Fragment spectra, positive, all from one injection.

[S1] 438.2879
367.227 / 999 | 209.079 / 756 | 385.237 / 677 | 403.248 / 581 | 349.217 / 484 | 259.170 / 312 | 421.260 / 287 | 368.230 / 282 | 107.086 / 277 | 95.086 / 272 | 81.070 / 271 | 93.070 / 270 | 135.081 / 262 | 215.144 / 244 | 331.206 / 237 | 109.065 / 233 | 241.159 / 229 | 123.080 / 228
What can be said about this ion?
Mass differences fit NH3 to 421.260. Low-mass fragments fit 107.086 C8H11+, 95.086 C7H11+, 93.070 C7H9+, 81.070 C6H9+. RT 2.8 min.

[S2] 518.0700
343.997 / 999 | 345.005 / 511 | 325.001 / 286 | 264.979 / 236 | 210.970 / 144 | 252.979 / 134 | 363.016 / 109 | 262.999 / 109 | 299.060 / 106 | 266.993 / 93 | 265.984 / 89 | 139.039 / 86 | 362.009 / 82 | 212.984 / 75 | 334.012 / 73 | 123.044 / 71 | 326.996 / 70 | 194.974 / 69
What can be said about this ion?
Candidate ion formulas, none certain: C24H17NNaO11+ (score 0.09, explains 93%). RT 1.5 min.

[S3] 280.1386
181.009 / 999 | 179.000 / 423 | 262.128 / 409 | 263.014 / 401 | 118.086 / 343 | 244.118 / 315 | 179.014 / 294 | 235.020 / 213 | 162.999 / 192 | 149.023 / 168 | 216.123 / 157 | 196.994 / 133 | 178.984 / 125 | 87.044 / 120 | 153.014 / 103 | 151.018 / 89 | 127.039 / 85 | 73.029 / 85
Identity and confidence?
C11H22NO7+; most likely C11H21NO7 as [M+H]+. No structure assigned. Some main peaks are unassigned, so the spectrum may be mixed. RT 0.4 min.

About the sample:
Organism or sample type: Homo sapiens
MS platform: Q Exactive
Extract: ethanol-water (9:1)
Time: day 6
Material: feces
Method: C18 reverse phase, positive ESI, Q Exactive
Keywords: SEED, untargeted metabolomics, fecal
